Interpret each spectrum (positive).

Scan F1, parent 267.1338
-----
121.0650   100 [C8H9O+]
138.0913   27 [C8H12NO+]
84.0450   23 [C4H6NO+]
250.1075   15 [C13H16NO4+ (loss of NH3)]
130.0500   15 [C5H8NO3+]
93.0704   7 [C7H9+]
103.0546   5 [C8H7+]
267.1343   5 [C13H19N2O4+ (precursor)]
204.1021   3
91.0549   3
70.0030   2
221.1288   2
56.0503   2
85.0290   1
-----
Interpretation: [M+H]+ of C13H18N2O4, probably gamma-glutamyltyramine, NC(CCC(=O)NCCc1ccc(O)cc1)C(=O)O. Likely class: Carboxylic acids and derivatives. Estimated probability 0.71. Collision energy 27.5.
Ranked candidates for C13H18N2O4 [M+H]+: gamma-glutamyltyramine, NC(CCC(=O)NCCc1ccc(O)cc1)C(=O)O 71%; NC(=O)CCC(NCCc1ccc(O)cc1)C(=O)O 3%; something else 26%

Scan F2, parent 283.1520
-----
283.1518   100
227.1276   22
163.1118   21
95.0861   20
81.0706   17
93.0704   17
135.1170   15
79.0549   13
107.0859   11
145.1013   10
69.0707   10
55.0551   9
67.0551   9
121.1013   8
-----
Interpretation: Fragments with one fitting formula: 145.1013 C11H13+, 121.1013 C9H13+, 107.0859 C8H11+, 95.0861 C7H11+. Collision energy 27.5.

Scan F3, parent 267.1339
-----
121.0650   100 [C8H9O+]
138.0914   36 [C8H12NO+]
84.0450   30 [C4H6NO+]
250.1075   23 [C13H16NO4+ (loss of NH3)]
93.0704   9 [C7H9+]
267.1343   9 [C13H19N2O4+ (precursor)]
130.0501   8 [C5H8NO3+]
204.1020   8 [C12H14NO2+ (loss of CH5NO2)]
206.1174   6 [C12H16NO2+ (loss of CH3NO2)]
91.0547   5 [C7H7+ benzyl/tropylium]
103.0547   5 [C8H7+]
221.1295   3
56.0503   2
95.0496   2
-----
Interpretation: [M+H]+ of C13H18N2O4, probably gamma-glutamyltyramine, NC(CCC(=O)NCCc1ccc(O)cc1)C(=O)O. Likely class: Carboxylic acids and derivatives. Estimated probability 0.70. Collision energy 27.5.
Ranked candidates for C13H18N2O4 [M+H]+: gamma-glutamyltyramine, NC(CCC(=O)NCCc1ccc(O)cc1)C(=O)O 70%; NC(=O)CCC(NCCc1ccc(O)cc1)C(=O)O 3%; something else 27%

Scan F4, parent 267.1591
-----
81.0342   100 [C5H5O+]
267.1589   30 [C15H23O4+ (precursor)]
95.0496   23 [C6H7O+]
57.0343   20 [C3H5O+]
91.0548   19 [C7H7+]
105.0703   14 [C8H9+]
81.0706   14 [C6H9+]
83.0862   13 [C6H11+]
67.0551   13 [C5H7+]
79.0549   13 [C6H7+]
193.1222   13 [C12H17O2+ (loss of C3H6O2)]
119.0859   11 [C9H11+]
93.0705   9 [C7H9+]
147.1170   9 [C11H15+]
-----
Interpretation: Ion C15H23O4+, likely [M+H]+ of C15H22O4; structure open. Estimated probability 0.75. Collision energy 27.5.
Ranked candidates for C15H22O4 [M+H]+: O=C(CCCCCCCc1ccco1)OCC1CO1 (in silico) 14%; something else 86%

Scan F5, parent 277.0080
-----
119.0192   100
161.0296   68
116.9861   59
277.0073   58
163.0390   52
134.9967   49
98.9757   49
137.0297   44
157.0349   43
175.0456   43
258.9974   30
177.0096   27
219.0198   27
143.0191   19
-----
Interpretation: Precursor loses H2O to 258.9974. Collision energy 27.5.

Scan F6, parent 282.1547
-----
85.0290   100 [C4H5O2+]
242.0108   59
145.0495   50 [C6H9O4+]
260.0215   31
206.1175   28
127.0393   27 [C6H7O3+]
136.0616   26
97.0288   24 [C5H5O2+]
69.0343   21 [C4H5O+]
153.0182   20 [C7H5O4+]
85.0655   17 [C5H9O+]
61.0291   13 [C2H5O2+]
56.9655   12
193.0318   11
-----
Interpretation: Tentative composition C11H24NO7+. Estimated probability 0.81. Collision energy 27.5.
Ranked candidates for C11H20O7 [M+NH4]+: CC(C)CC(=O)OC1OC(CO)C(O)C(O)C1O 10%; something else 90%

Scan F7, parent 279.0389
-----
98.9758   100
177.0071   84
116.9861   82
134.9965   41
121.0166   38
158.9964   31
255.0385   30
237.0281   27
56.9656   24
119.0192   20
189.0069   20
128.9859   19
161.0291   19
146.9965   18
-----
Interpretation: Probably not a sample metabolite as such: calcium adduct ion, CaC8H15O8+. Estimated probability 0.93. Collision energy 27.5.

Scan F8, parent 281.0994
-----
136.0618   100 [C5H6N5+]
162.0411   56 [C6H4N5O+]
120.0809   10
120.0660   7 [C4H10NO3+]
119.0355   6 [C5H3N4+]
281.1000   6 [C10H13N6O4+ (precursor)]
137.0460   5 [C5H5N4O+]
266.9995   3
166.0866   3
123.0794   2
69.9233   2
74.0608   2
200.0711   2
88.0399   2
-----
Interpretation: Tentatively 3-hydroxy-2-(7H-purin-6-ylcarbamoylamino)butanoic acid, CC(O)C(NC(=O)Nc1ncnc2nc[nH]c12)C(=O)O (C10H12N6O4, [M+H]+). Estimated probability 0.65. Collision energy 27.5.
Ranked candidates for C10H12N6O4 [M+H]+: 3-hydroxy-2-(7H-purin-6-ylcarbamoylamino)butanoic acid, CC(O)C(NC(=O)Nc1ncnc2nc[nH]c12)C(=O)O 65%; something else 35%

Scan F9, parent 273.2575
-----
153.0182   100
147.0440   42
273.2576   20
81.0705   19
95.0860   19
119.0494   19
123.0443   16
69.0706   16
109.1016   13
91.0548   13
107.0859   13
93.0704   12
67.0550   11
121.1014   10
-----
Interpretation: Ion formula C20H33+; adduct and structure open. Collision energy 27.5.

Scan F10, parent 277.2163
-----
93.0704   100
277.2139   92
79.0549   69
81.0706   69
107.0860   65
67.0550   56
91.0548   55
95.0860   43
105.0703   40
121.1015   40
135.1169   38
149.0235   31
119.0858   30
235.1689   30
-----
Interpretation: Precursor loses C3H6 to 235.1689. Fragments with one fitting formula: 135.1169 C10H15+, 121.1015 C9H13+, 119.0858 C9H11+, 107.0860 C8H11+, 105.0703 C8H9+, 95.0860 C7H11+, 93.0704 C7H9+. Collision energy 27.5.

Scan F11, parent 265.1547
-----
72.0815   100 [C4H10N+]
120.0810   15 [C8H10N+]
55.0551   13 [C4H7+]
166.0864   9 [C9H12NO2+ (loss of C5H9NO)]
69.9423   2
57.0581   1
265.1539   1 [C14H21N2O3+ (precursor)]
-----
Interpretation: Likely Valylphenylalanine, CC(C)C(N)C(=O)NC(Cc1ccccc1)C(=O)O or a close isomer (C14H20N2O3, [M+H]+). Likely class: Carboxylic acids and derivatives. Estimated probability 0.77. Collision energy 27.5.
Ranked candidates for C14H20N2O3 [M+H]+: Valylphenylalanine, CC(C)C(N)C(=O)NC(Cc1ccccc1)C(=O)O 77%; something else 23%

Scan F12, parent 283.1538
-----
227.1277   100 [C12H19O4+ (loss of C3H4O)]
163.1118   92 [C11H15O+]
135.1170   66 [C10H15+]
93.0704   58 [C7H9+]
95.0861   46 [C7H11+]
145.1013   44 [C11H13+]
79.0549   42 [C6H7+]
107.0859   34 [C8H11+]
81.0705   31 [C6H9+]
67.0550   29 [C5H7+]
181.1224   20 [C11H17O2+]
107.0496   18 [C7H7O+]
121.1013   17 [C9H13+]
57.0343   17 [C3H5O+]
-----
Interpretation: Ion C15H23O5+, likely [M+H]+ of C15H22O5; structure open. Estimated probability 0.81. Collision energy 27.5.

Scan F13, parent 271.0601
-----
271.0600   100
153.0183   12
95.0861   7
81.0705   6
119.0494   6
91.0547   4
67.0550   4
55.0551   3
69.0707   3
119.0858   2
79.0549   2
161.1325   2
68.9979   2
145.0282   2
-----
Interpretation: Ion formula C15H11O5+; adduct and structure open. Collision energy 27.5.

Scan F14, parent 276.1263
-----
276.1263   100 [C12H22NO4S+ (precursor)]
212.1103   52 [C11H18NOS+ (loss of CH2O2 + H2O)]
93.0704   41 [C7H9+]
86.0065   39 [C3H4NS+]
97.0112   39 [C5H5S+]
132.0115   34 [C4H6NO2S+]
58.9959   34 [C2H3S+]
67.0551   33 [C5H7+]
154.1226   32 [C9H16NO+]
230.1212   31 [C11H20NO2S+ (loss of CH2O2)]
56.0504   28 [C3H6N+]
109.1015   26 [C8H13+]
258.1162   24 [C12H20NO3S+ (loss of H2O)]
86.9905   24 [C3H3OS+]
-----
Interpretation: Tentatively 2-(7-carboxyheptyl)-1,3-thiazolidine-4-carboxylic acid, O=C(O)CCCCCCCC1NC(C(=O)O)CS1 (C12H21NO4S, [M+H]+). Likely class: Carboxylic acids and derivatives. Estimated probability 0.68. Collision energy 27.5.
Ranked candidates for C12H21NO4S [M+H]+: 2-(7-carboxyheptyl)-1,3-thiazolidine-4-carboxylic acid, O=C(O)CCCCCCCC1NC(C(=O)O)CS1 68%; something else 32%

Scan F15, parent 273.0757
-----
153.0183   100 [C7H5O4+]
273.0758   75 [C15H13O5+ (precursor)]
147.0441   49 [C9H7O2+]
95.0861   40
81.0706   36
123.0443   32 [C7H7O2+]
69.0707   26
107.0860   24
93.0705   23 [C7H9+]
119.0495   22 [C8H7O+]
121.1014   21
67.0551   20 [C5H7+]
91.0548   18 [C7H7+]
109.1015   18
-----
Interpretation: Likely Naringenin chalcone, O=C(C=Cc1ccc(O)cc1)c1c(O)cc(O)cc1O or a close isomer (C15H12O5, [M+H]+). Estimated probability 0.87. Collision energy 27.5.
Ranked candidates for C15H12O5 [M+H]+: Naringenin chalcone, O=C(C=Cc1ccc(O)cc1)c1c(O)cc(O)cc1O 46%; naringenin, O=C1CC(c2ccc(O)cc2)Oc2cc(O)cc(O)c21 14%; 4,2',3',4'-Tetrahydroxychalcone, O=C(C=Cc1ccc(O)cc1)c1ccc(O)c(O)c1O 7%; 6,7,4'-trihydroxyflavanone, O=C1CC(c2ccc(O)cc2)Oc2cc(O)c(O)cc21 4%; 7,8,4'-Trihydroxyflavanone, O=C1CC(c2ccc(O)cc2)Oc2c1ccc(O)c2O 4%; something else 25%

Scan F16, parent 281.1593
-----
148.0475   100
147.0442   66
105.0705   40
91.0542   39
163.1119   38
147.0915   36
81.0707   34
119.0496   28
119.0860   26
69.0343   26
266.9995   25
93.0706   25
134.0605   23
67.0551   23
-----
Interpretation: Fragments with one fitting formula: 147.0915 C9H11N2+, 119.0860 C9H11+. Collision energy 27.5.

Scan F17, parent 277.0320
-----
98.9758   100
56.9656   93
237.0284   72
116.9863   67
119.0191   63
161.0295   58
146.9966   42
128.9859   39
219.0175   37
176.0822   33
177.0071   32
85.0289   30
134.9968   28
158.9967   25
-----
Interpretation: Probably not a sample metabolite as such: calcium adduct ion, CaC5H14N2O7Na+. Estimated probability 0.62. Collision energy 27.5.

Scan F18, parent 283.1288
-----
137.0598   100 [C8H9O2+]
84.0451   30 [C4H6NO+]
130.0501   17 [C5H8NO3+]
154.0863   17 [C8H12NO2+]
266.1028   16 [C13H16NO5+ (loss of NH3)]
91.0547   14 [C7H7+]
119.0495   10 [C8H7O+]
283.1288   7 [C13H19N2O5+ (precursor)]
153.0184   6 [C7H5O4+]
220.0981   5
109.0654   4 [C7H9O+]
136.0755   4
81.0706   3
109.0765   3
-----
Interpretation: Tentatively NC(CCC(=O)NCCc1ccc(O)c(O)c1)C(=O)O (C13H18N2O5, [M+H]+). Likely class: Carboxylic acids and derivatives. Estimated probability 0.56. Collision energy 27.5.
Ranked candidates for C13H18N2O5 [M+H]+: NC(CCC(=O)NCCc1ccc(O)c(O)c1)C(=O)O 56%; NC(=O)CCC(NCCc1ccc(O)c(O)c1)C(=O)O 3%; something else 41%

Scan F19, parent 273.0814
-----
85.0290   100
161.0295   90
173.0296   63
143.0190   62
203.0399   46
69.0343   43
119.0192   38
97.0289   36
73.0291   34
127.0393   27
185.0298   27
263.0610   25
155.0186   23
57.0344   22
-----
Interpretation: Fragments with one fitting formula: 127.0393 C6H7O3+, 97.0289 C5H5O2+. Collision energy 27.5.

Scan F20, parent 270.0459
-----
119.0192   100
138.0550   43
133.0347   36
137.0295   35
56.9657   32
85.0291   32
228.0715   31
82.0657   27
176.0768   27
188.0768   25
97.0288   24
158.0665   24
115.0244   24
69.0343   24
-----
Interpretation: No annotation. Collision energy 27.5.

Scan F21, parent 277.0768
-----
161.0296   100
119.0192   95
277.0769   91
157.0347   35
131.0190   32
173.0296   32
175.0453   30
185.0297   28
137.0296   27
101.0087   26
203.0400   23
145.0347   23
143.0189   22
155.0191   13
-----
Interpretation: Precursor loses C5H8O4 to 145.0347, C6H10O4 to 131.0190. Collision energy 27.5.

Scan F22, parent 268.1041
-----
136.0618   100 [C5H6N5+ protonated adenine]
268.1037   5 [C10H14N5O4+ (precursor)]
84.0814   4
-----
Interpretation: [M+H]+ of C10H13N5O4, probably Adenosine, Nc1ncnc2c1ncn2C1OC(CO)C(O)C1O. Likely class: Purine nucleosides. Estimated probability 0.73. Collision energy 27.5.
Ranked candidates for C10H13N5O4 [M+H]+: Adenosine, Nc1ncnc2c1ncn2C1OC(CO)C(O)C1O 73%; something else 27%

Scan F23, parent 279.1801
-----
89.0603   100 [C4H9O2+]
251.1068   48
87.0447   48 [C4H7O2+]
149.0234   38
85.0655   34 [C5H9O+]
219.0804   30
133.0860   27 [C6H13O3+]
191.0856   23
190.0777   15
247.0762   13
129.0910   13 [C7H13O2+]
120.0813   10
218.0730   9
57.0707   9 [C4H9+]
-----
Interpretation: Ion C13H27O6+, likely [M+H]+ of C13H26O6; structure open. Estimated probability 0.79. Collision energy 27.5.

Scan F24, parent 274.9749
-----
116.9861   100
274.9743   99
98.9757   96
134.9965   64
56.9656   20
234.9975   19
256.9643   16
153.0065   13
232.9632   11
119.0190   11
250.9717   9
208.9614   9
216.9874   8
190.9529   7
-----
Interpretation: Reads as inorganic or metal-containing ion. Estimated probability 0.80. Collision energy 27.5.

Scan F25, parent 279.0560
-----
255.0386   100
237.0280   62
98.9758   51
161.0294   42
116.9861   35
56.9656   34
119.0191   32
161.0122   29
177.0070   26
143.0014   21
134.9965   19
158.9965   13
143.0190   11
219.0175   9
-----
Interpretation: Probably not a sample metabolite as such: calcium adduct ion, CaC7H17N3O4S+. Estimated probability 0.50. Collision energy 27.5.

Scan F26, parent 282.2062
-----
238.1801   100 [C14H24NO2+ (loss of C2H4O)]
282.2063   84 [C16H28NO3+ (precursor)]
87.0447   17 [C4H7O2+]
152.1434   16 [C10H18N+]
250.1799   5 [C15H24NO2+ (loss of CH4O)]
208.1334   5 [C12H18NO2+ (loss of C4H10O)]
93.0704   4
150.1277   3
80.0501   3
194.1180   3
135.1170   3
166.0863   3
81.0706   3
79.0550   3
-----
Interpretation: Tentative composition C16H28NO3+. Estimated probability 0.79. Collision energy 27.5.

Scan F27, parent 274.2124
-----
100.1125   100 [C6H14N+]
69.0707   8 [C5H9+]
274.2125   6 [C13H28N3O3+ (precursor)]
84.0814   4
147.1128   4
56.9657   2
58.0659   2
98.9758   2
130.0863   2
116.9862   2
71.0737   2
97.0288   1
128.9863   1
190.9864   1
-----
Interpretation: Ion C13H28N3O3+, likely [M+H]+ of C13H27N3O3; structure open. Likely class: Carboxylic acids and derivatives. Estimated probability 0.82. Collision energy 27.5.
Ranked candidates for C13H27N3O3 [M+H]+: CCC(C)C(NC)C(=O)NC(CCCCN)C(=O)O (in silico) 11%; something else 89%

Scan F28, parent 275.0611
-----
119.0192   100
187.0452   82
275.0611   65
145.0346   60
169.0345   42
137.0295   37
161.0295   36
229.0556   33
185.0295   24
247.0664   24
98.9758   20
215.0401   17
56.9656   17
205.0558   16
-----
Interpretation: Precursor loses CO to 247.0664, CH2O2 to 229.0556, C2H4O2 to 215.0401. Collision energy 27.5.

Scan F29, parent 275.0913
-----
107.0495   100 [C7H7O+ hydroxybenzyl]
169.0496   13 [C8H9O4+]
105.0703   4
109.1015   4
81.0704   4
123.0444   3
127.0392   3
79.0550   3
121.1013   3
95.0861   3
107.0860   3
151.0389   3
93.0705   3
119.0857   3
-----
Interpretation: [M+H]+ of C15H14O5, probably phloretin, O=C(CCc1ccc(O)cc1)c1c(O)cc(O)cc1O. Estimated probability 0.88. Collision energy 27.5.
Ranked candidates for C15H14O5 [M+H]+: phloretin, O=C(CCc1ccc(O)cc1)c1c(O)cc(O)cc1O 88%; something else 12%

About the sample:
Species named by the depositors: Indigofera bungeana
Mass spectrometer: Q Exactive
Dataset: Reference metabolome of Indigofera bungeana, several tissues, redundant spectra removed
